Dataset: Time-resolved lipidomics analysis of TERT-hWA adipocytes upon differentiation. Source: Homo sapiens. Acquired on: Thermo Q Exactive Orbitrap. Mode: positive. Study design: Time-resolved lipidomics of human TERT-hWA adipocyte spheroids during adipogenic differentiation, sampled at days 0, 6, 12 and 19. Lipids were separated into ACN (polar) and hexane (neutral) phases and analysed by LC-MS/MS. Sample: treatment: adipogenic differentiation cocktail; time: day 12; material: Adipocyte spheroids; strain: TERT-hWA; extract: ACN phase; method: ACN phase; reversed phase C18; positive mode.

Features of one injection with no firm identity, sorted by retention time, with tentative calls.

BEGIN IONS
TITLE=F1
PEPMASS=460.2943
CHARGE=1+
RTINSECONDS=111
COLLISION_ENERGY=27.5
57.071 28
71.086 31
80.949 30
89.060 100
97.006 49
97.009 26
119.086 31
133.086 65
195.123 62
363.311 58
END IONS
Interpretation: Best ion formula, uncertain: C20H46NO8S+. (p = 0.58).
Fragment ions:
363.311 = C20H43O5+ (H3NO3S lost)
195.123 = C8H19O5+
133.086 = C6H13O3+
119.086 = C9H11+
89.060 = C4H9O2+
71.086 = C5H11+
57.071 = C4H9+
Candidates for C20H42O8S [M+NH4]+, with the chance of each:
CCCCCCCCCCCCOCCOCCOCCOCCOS(=O)(=O)O, p=0.44
not listed, p=0.56

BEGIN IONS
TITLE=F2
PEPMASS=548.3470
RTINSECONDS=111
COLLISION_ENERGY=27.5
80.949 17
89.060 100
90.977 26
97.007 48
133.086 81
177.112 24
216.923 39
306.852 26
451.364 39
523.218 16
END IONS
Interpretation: [M+NH4]+ of C24H50O10S; a weak lead is CCCCCCCCCCCCOCCOCCOCCOCCOCCOCCOS(=O)(=O)O or something close to it. Likely class: Organic sulfuric acids and derivatives. A better scan would help confirm this. (p = 0.59).
Fragment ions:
451.364 = C24H51O7+ (H3NO3S lost)
177.112 = C8H17O4+
133.086 = C6H13O3+
89.060 = C4H9O2+
Candidates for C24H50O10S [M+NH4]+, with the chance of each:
CCCCCCCCCCCCOCCOCCOCCOCCOCCOCCOS(=O)(=O)O, p=0.59
not listed, p=0.41

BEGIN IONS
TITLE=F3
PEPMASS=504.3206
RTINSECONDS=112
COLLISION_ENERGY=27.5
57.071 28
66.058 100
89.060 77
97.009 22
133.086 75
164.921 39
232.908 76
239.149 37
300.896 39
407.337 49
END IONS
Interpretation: Best ion formula, uncertain: C22H50NO9S+. Much of the strong signal is not assigned to this ion.

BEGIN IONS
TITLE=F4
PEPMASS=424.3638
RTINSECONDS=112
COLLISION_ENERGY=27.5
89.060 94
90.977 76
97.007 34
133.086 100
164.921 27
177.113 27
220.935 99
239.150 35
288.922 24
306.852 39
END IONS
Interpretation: [M+NH4]+ of C22H46O6; a weak lead is Laureth-5, CCCCCCCCCCCCOCCOCCOCCOCCOCCO or something close to it. Likely class: Organooxygen compounds. (p = 0.58).
Fragment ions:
239.150 = C10H23O6+
Candidates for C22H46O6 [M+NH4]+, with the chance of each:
Laureth-5, CCCCCCCCCCCCOCCOCCOCCOCCOCCO, p=0.58
CCCCCCCCCCC(C)OCCOCCOCCOCCOCCO, p=0.11
not listed, p=0.31

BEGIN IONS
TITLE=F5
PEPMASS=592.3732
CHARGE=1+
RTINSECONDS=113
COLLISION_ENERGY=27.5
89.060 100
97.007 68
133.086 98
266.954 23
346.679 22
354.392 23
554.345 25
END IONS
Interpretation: [M+NH4]+ of C26H54O11S; probably CCCCCCCCCCCCOCCOCCOCCOCCOCCOCCOCCOS(=O)(=O)O or a near isomer. (p = 0.71).
Fragment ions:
133.086 = C6H13O3+
89.060 = C4H9O2+
Candidates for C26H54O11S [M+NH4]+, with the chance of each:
CCCCCCCCCCCCOCCOCCOCCOCCOCCOCCOCCOS(=O)(=O)O, p=0.71
not listed, p=0.29

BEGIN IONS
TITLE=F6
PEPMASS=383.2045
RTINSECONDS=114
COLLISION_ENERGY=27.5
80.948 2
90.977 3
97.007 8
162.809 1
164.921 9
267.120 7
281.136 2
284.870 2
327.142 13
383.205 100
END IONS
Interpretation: Composition C18H32NaO7+; not identified further. A better scan would help confirm this.

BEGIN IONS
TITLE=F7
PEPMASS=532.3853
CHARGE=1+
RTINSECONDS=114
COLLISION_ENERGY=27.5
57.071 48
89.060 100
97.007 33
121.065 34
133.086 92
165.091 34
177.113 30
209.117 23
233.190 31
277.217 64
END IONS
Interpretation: Low-mass fragments fit 165.091 C10H13O2+, 133.086 C6H13O3+, 121.065 C8H9O+, 89.060 C4H9O2+. Commonly read as 133.086 (polyethylene glycol unit), 89.060 (polyethylene glycol unit), though other structures fit. No formula scored well. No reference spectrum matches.

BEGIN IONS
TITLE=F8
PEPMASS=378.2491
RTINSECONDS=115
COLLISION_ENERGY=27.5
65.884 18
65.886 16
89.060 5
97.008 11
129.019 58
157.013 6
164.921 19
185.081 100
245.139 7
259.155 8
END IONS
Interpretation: [M+NH4]+ of C18H32O7; best candidate, uncertain: Tributyl citrate, CCCCOC(=O)CC(O)(CC(=O)OCCCC)C(=O)OCCCC. Likely class: Carboxylic acids and derivatives. (p = 0.70).
Fragment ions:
259.155 = C13H23O5+
245.139 = C12H21O5+
185.081 = C9H13O4+
157.013 = C6H5O5+
129.019 = C5H5O4+
89.060 = C4H9O2+
Candidates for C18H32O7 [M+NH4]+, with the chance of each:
Tributyl citrate, CCCCOC(=O)CC(O)(CC(=O)OCCCC)C(=O)OCCCC, p=0.70
tris(2-methylpropyl) 2-hydroxypropane-1,2,3-tricarboxylate, CC(C)COC(=O)CC(O)(CC(=O)OCC(C)C)C(=O)OCC(C)C, p=0.05
dibutyl 2-(1-butylperoxyethenyl)-2-hydroxybutanedioate, C=C(OOCCCC)C(O)(CC(=O)OCCCC)C(=O)OCCCC, p=0.03
not listed, p=0.22

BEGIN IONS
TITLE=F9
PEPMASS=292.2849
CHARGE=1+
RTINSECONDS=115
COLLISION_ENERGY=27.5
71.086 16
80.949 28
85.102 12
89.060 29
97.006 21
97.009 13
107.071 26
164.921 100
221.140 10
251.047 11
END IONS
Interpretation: Composition C16H38NO3+; not identified further. A better scan would help confirm this. Much of the strong signal is not assigned to this ion.

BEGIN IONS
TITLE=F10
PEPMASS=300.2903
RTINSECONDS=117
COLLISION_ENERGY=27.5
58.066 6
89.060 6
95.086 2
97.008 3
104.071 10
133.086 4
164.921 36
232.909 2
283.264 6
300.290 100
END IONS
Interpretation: Best ion formula, uncertain: C18H38NO2+.

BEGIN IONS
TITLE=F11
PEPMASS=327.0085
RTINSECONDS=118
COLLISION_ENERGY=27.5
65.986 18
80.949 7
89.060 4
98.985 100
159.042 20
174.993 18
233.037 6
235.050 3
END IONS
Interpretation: Best ion formula, uncertain: C9H19Cl3O4P+.

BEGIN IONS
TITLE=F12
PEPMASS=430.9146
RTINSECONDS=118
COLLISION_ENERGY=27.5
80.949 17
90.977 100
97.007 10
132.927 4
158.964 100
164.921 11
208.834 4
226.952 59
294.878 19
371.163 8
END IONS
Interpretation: Probably not a sample metabolite as such: salt cluster ion, C6H6O12Na7+. (p = 0.84)

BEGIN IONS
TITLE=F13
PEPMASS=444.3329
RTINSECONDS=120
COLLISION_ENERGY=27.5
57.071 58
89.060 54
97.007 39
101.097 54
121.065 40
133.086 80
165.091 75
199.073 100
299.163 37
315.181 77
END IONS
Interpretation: Composition C24H46NO6+; not identified further. A better scan would help confirm this. (p = 0.98) The spectrum may be mixed.
Fragment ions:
315.181 = C16H27O6+
165.091 = C10H13O2+
121.065 = C8H9O+
101.097 = C6H13O+
57.071 = C4H9+

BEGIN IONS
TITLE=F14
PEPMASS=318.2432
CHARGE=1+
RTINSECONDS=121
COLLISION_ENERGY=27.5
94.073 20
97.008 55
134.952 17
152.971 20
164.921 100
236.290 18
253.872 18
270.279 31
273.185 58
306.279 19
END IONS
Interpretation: Best ion formula, uncertain: C20H32NO2+. A better scan would help confirm this. The spectrum may be mixed.

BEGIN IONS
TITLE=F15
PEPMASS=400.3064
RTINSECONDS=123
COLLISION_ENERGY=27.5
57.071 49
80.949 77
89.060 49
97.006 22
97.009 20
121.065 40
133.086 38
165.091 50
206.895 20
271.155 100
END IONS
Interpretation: [M+NH4]+ of C22H38O5; best candidate, uncertain: Triton X-45(n=4), CC(C)(C)CC(C)(C)c1ccc(OCCOCCOCCOCCO)cc1. (p = 0.59).
Fragment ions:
271.155 = C14H23O5+
165.091 = C10H13O2+
121.065 = C8H9O+
57.071 = C4H9+
Candidates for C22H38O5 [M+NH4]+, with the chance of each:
Triton X-45(n=4), CC(C)(C)CC(C)(C)c1ccc(OCCOCCOCCOCCO)cc1, p=0.59
not listed, p=0.41

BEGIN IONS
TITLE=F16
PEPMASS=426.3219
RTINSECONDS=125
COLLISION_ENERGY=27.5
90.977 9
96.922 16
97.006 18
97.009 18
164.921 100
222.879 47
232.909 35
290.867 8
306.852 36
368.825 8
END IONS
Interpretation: Best ion formula, uncertain: C24H44NO5+. Another ion of the same compound would help confirm this. Much of the strong signal is not assigned to this ion.

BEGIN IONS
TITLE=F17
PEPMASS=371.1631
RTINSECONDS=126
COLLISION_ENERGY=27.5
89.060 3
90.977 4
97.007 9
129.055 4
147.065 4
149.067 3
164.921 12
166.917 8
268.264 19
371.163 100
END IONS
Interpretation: Low-mass fragments fit 147.065 C6H11O4+, 129.055 C6H9O3+. No formula scored well. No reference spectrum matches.

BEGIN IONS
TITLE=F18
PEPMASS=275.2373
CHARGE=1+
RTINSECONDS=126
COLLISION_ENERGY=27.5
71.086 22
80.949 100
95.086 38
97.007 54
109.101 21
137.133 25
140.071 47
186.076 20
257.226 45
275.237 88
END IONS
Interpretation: Composition C19H31O+; not identified further. (p = 0.99).
Fragment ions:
275.237 = C19H31O+ (precursor)
257.226 = C19H29+ (H2O lost)
137.133 = C10H17+
109.101 = C8H13+
95.086 = C7H11+
71.086 = C5H11+

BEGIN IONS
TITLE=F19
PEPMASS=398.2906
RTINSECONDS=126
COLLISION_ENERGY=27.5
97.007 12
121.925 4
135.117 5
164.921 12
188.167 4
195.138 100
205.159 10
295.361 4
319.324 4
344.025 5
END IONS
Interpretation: Composition C22H40NO5+; not identified further. A better scan would help confirm this. (p = 0.90).
Fragment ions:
205.159 = C14H21O+
195.138 = C12H19O2+
135.117 = C10H15+

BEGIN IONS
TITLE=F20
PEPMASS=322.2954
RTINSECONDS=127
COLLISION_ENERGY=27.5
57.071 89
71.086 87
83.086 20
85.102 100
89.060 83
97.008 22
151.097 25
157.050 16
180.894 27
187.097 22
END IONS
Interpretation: Ion C17H40NO4+, likely [M+NH4]+ of C17H36O4; structure open. Likely class: Organooxygen compounds. (p = 0.82) The spectrum may be mixed.
Fragment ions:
151.097 = C6H15O4+
85.102 = C6H13+
83.086 = C6H11+
71.086 = C5H11+
57.071 = C4H9+
Candidates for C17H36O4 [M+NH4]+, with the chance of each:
2-[2-(2-undecoxyethoxy)ethoxy]ethanol, CCCCCCCCCCCOCCOCCOCCO, p=0.24
2-[2-[2-(4-methyldecoxy)ethoxy]ethoxy]ethanol, CCCCCCC(C)CCCOCCOCCOCCO, p=0.09
2-[2-[2-(8-methyldecoxy)ethoxy]ethoxy]ethanol, CCC(C)CCCCCCCOCCOCCOCCO, p=0.05
2-[2-[2-(3-methyldecoxy)ethoxy]ethoxy]ethanol, CCCCCCCC(C)CCOCCOCCOCCO, p=0.04
not listed, p=0.58

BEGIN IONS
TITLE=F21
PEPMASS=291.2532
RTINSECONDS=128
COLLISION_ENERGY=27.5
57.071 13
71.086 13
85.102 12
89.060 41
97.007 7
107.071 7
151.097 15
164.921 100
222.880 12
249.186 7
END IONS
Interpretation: Composition C16H35O4+; not identified further. Much of the strong signal is not assigned to this ion. The spectrum may be mixed.

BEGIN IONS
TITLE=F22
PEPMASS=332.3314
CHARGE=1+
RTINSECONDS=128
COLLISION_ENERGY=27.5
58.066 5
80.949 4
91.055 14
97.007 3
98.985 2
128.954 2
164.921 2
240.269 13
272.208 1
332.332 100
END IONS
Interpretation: [M]+ of C23H42N; a weak lead is Benzyl-dimethyl-tetradecylammonium, CCCCCCCCCCCCCC[N+](C)(C)Cc1ccccc1 or something close to it. Likely class: Benzene and substituted derivatives. A better scan would help confirm this. (p = 0.56).
Fragment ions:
332.332 = C23H42N+ (precursor)
240.269 = C16H34N+ (C7H8 lost)
91.055 = C7H7+
58.066 = C3H8N+
Candidates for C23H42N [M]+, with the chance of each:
Benzyl-dimethyl-tetradecylammonium, CCCCCCCCCCCCCC[N+](C)(C)Cc1ccccc1, p=0.35
not listed, p=0.65

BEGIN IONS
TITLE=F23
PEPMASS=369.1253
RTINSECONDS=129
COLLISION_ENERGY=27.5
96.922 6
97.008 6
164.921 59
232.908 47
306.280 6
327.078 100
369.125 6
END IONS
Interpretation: Best ion formula, uncertain: C21H22O4P+. The call may need more than this one scan. Much of the strong signal is not assigned to this ion. The spectrum may be mixed.

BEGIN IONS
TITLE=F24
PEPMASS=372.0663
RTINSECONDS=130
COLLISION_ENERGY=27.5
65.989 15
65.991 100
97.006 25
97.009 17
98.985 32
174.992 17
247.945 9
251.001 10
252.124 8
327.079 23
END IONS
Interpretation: Likely inorganic or metal-containing ion. A better scan would help confirm this. (p = 0.78) The spectrum may be mixed.

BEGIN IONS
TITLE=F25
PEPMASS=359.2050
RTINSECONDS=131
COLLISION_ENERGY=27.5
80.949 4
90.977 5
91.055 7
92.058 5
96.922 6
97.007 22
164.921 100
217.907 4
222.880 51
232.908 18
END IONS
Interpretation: Composition C21H28NO4+; not identified further. What was isolated is the M+1 isotope of that ion.

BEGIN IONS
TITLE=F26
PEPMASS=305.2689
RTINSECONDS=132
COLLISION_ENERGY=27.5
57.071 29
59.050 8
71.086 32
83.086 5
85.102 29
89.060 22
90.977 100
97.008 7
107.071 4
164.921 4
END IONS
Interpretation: Ion C17H37O4+, likely [M+H]+ of C17H36O4; structure open. Likely class: Organooxygen compounds. (p = 0.98) The spectrum may be mixed.
Fragment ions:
85.102 = C6H13+
83.086 = C6H11+
71.086 = C5H11+
59.050 = C3H7O+
57.071 = C4H9+
Candidates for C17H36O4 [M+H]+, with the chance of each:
2-[2-(2-undecoxyethoxy)ethoxy]ethanol, CCCCCCCCCCCOCCOCCOCCO, p=0.30
not listed, p=0.70

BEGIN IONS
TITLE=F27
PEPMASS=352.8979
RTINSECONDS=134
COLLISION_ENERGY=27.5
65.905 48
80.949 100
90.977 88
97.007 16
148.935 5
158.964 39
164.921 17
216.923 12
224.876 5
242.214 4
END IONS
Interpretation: Likely inorganic or metal-containing ion. (p = 0.80)

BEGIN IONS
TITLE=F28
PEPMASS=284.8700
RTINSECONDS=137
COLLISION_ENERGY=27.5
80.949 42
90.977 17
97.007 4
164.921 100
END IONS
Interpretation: Likely inorganic or metal-containing ion. (p = 0.80) The spectrum may be mixed.

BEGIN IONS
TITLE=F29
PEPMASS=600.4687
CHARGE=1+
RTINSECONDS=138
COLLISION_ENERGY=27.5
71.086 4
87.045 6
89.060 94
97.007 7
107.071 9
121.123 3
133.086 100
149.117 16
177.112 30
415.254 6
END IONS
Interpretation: [M+NH4]+ of C30H62O10; probably Polidocanol, CCCCCCCCCCCCOCCOCCOCCOCCOCCOCCOCCOCCOCCO or a near isomer. Likely class: Organooxygen compounds. (p = 0.84).
Fragment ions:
415.254 = C18H39O10+
177.112 = C8H17O4+
149.117 = C7H17O3+
133.086 = C6H13O3+
107.071 = C4H11O3+
89.060 = C4H9O2+
87.045 = C4H7O2+
Candidates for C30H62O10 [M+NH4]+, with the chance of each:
Polidocanol, CCCCCCCCCCCCOCCOCCOCCOCCOCCOCCOCCOCCOCCO, p=0.84
not listed, p=0.16

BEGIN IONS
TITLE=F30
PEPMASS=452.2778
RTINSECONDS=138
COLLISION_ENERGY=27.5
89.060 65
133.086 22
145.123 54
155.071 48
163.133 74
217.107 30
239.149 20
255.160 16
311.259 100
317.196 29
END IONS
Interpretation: Ion C21H43NO7P+, likely [M+H]+ of C21H42NO7P; structure open. Likely class: Glycerophospholipids. (p = 0.98) The spectrum may be mixed.
Fragment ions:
311.259 = C19H35O3+
255.160 = C14H23O4+
163.133 = C8H19O3+
155.071 = C8H11O3+
145.123 = C8H17O2+
133.086 = C6H13O3+
89.060 = C4H9O2+
